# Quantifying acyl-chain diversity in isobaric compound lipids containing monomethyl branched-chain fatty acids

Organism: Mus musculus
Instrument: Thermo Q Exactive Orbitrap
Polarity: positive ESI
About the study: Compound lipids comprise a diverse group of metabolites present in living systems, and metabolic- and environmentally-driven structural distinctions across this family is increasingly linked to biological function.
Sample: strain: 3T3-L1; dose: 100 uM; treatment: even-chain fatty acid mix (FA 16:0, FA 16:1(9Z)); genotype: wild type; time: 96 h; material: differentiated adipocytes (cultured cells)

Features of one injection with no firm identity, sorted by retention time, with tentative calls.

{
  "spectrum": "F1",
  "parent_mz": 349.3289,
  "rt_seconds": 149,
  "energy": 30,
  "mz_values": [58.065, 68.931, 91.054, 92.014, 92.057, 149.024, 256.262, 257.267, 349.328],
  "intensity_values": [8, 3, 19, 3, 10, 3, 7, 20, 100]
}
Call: Composition C23H42NO+; not identified further. The selected precursor is its M+1 isotope peak.

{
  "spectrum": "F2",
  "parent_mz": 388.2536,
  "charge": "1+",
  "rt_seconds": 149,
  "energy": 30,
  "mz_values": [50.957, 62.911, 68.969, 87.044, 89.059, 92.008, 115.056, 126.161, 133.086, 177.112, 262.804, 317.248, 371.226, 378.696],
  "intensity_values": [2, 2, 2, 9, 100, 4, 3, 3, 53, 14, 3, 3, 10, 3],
  "assignment": ["", "", "", "C4H7O2+", "C4H9O2+ (piece *CCOCCO)", "", "", "", "C6H13O3+ (piece *CCOCCOCCO)", "C8H17O4+ (piece *CCOCCOCCOCCO)", "", "", "C16H35O9+ (NH3 lost)", ""]
}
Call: Likely Octaethylene glycol, OCCOCCOCCOCCOCCOCCOCCOCCO (C16H34O9, [M+NH4]+). Likely class: Organooxygen compounds.
Chance of each structure for C16H34O9 [M+NH4]+: Octaethylene glycol, OCCOCCOCCOCCOCCOCCOCCOCCO 0.90; not listed 0.10

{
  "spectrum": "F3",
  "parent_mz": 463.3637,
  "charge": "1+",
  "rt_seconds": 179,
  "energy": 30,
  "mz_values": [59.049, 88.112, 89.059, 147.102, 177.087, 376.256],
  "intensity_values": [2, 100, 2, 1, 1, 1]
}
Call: By mass alone: 88.112 C5H14N+. Formula candidates: C26H47N4O3+ (79% of fragment height). The first would be C26H46N4O3 as [M+H]+. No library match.

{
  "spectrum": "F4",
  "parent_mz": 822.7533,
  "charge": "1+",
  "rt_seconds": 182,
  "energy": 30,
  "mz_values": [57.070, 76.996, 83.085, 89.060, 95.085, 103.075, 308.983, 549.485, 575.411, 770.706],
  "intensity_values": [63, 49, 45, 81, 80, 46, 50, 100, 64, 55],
  "assignment": ["C4H9+", "", "C6H11+", "", "C7H11+", "C5H11O2+", "", "C35H65O4+", "", ""]
}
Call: C51H100NO6+; most likely C51H96O6 as [M+NH4]+. No structure assigned. Likely class: Glycerolipids.

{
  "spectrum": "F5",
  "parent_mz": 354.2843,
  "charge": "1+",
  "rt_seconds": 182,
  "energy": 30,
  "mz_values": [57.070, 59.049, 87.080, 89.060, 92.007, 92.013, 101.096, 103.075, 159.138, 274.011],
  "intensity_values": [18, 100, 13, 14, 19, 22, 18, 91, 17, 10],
  "assignment": ["C4H9+", "C3H7O+", "C5H11O+", "C4H9O2+", "", "", "C6H13O+", "C5H11O2+", "C9H19O2+", ""]
}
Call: C17H40NO6+; most likely C17H36O6 as [M+NH4]+. No structure assigned.
Chance of each structure for C17H36O6 [M+NH4]+: CCCCOCCOCCOCOCCOCCOCCCC 0.42; not listed 0.58

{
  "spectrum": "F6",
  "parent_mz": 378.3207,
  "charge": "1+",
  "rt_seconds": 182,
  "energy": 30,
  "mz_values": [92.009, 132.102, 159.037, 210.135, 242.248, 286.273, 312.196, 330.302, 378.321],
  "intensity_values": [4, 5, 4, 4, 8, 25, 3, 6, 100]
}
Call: Formula candidates: C20H44NO5+ (49% of fragment height). Assuming C20H44NO5+: fragments: 286.273 C17H36NO2+, 242.248 C15H32NO+. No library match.

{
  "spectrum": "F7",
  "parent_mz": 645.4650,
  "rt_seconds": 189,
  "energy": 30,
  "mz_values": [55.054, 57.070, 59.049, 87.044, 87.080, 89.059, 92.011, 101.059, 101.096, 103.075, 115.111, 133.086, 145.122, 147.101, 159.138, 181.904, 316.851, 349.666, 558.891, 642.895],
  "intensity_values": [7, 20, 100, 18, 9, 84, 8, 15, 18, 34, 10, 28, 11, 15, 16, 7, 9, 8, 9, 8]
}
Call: By mass alone: 147.101 C7H15O3+, 145.122 C8H17O2+, 133.086 C6H13O3+, 115.111 C7H15O+, 103.075 C5H11O2+, 101.096 C6H13O+, 101.059 C5H9O2+, 89.059 C4H9O2+, 87.080 C5H11O+, 87.044 C4H7O2+, 59.049 C3H7O+, 57.070 C4H9+, 55.054 C4H7+. Commonly read as 133.086 (polyethylene glycol unit), 89.059 (polyethylene glycol unit), though other structures fit. Formula: undetermined. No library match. The spectrum may be mixed.

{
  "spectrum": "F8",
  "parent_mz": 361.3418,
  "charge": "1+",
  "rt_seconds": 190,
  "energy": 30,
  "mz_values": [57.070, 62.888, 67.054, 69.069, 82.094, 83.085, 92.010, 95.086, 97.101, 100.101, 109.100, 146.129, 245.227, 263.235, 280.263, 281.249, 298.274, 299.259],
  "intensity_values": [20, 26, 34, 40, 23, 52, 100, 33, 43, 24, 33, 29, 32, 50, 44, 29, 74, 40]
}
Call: By mass alone: 146.129 C6H16N3O+, 97.101 C7H13+, 95.086 C7H11+, 83.085 C6H11+, 69.069 C5H9+, 67.054 C5H7+, 57.070 C4H9+. Formula: undetermined. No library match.

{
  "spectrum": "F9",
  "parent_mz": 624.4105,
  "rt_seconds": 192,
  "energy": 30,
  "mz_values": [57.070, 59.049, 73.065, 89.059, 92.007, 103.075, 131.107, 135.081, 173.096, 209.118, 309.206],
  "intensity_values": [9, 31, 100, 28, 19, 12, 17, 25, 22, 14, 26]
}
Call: By mass alone: 131.107 C7H15O2+, 103.075 C5H11O2+, 89.059 C4H9O2+, 73.065 C4H9O+, 59.049 C3H7O+, 57.070 C4H9+. Commonly read as 89.059 (polyethylene glycol unit), though other structures fit. Formula: undetermined. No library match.

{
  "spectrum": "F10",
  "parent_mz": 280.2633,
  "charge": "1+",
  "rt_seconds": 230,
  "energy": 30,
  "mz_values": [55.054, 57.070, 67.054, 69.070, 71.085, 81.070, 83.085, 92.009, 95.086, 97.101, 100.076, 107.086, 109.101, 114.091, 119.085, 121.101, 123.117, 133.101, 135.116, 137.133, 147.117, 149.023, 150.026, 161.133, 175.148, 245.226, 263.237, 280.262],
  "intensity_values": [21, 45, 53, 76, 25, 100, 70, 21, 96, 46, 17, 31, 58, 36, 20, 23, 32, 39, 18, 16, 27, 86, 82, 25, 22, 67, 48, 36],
  "assignment": ["C4H7+", "C4H9+", "C5H7+", "C5H9+", "C5H11+", "C6H9+", "C6H11+", "", "C7H11+", "C7H13+", "C5H10NO+", "C8H11+", "C8H13+", "C6H12NO+", "C9H11+", "C9H13+", "C9H15+", "C10H13+", "C10H15+", "C10H17+", "C11H15+", "", "", "", "", "C18H29+ (H2O + NH3 lost)", "C18H31O+ (NH3 lost)", "precursor"]
}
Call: Likely the lipid FA 18:2 amide (C18H33NO, [M+H]+).

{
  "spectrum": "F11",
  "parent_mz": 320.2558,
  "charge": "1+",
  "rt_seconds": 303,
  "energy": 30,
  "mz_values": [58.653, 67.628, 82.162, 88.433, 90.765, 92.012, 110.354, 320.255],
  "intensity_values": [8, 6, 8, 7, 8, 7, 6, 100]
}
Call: Composition C18H35NNaO2+; not identified further. This ion alone may not settle the call.

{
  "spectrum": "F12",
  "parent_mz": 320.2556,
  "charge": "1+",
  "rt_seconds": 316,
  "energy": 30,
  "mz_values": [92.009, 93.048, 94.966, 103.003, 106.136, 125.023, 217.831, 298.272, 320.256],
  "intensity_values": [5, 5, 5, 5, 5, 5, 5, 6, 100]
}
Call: Composition C18H35NNaO2+; not identified further. This ion alone may not settle the call.

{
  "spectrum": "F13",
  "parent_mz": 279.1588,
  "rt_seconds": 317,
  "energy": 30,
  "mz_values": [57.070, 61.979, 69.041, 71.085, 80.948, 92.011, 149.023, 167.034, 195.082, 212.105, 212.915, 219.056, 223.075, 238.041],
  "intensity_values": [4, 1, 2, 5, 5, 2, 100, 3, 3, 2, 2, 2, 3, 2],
  "assignment": ["C4H9+", "", "", "C5H11+", "", "", "C8H5O3+", "", "", "", "", "", "", ""]
}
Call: Tentatively MEHP, CCCCC(CC)COC(=O)c1ccccc1C(=O)O (C16H22O4, [M+H]+).
Chance of each structure for C16H22O4 [M+H]+: MEHP, CCCCC(CC)COC(=O)c1ccccc1C(=O)O 0.65; Octyl hydrogen phthalate, CCCCCCCCOC(=O)c1ccccc1C(=O)O 0.04; not listed 0.31

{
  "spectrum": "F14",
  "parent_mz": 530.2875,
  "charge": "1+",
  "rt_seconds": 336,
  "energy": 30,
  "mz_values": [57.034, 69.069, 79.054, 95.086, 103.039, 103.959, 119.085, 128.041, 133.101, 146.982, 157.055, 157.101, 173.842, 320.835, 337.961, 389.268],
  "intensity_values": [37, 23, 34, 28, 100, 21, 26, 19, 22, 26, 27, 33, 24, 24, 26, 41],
  "assignment": ["C3H5O+", "C5H9+", "C6H7+", "C7H11+", "C4H7O3+", "", "C9H11+", "", "C10H13+", "", "", "C12H13+", "", "", "", "C24H37O4+"]
}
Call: Best ion formula, uncertain: C26H45NO8P+. A better scan would help confirm this.

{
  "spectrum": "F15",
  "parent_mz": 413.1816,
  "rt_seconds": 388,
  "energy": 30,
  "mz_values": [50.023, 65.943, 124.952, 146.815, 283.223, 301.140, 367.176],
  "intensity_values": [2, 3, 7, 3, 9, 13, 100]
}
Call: Neutral losses: CH2O2 to 367.176. Formula candidates: C21H25N4O5+ (63% of fragment height). The first would be C21H24N4O5 as [M+H]+. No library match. The spectrum may be mixed.
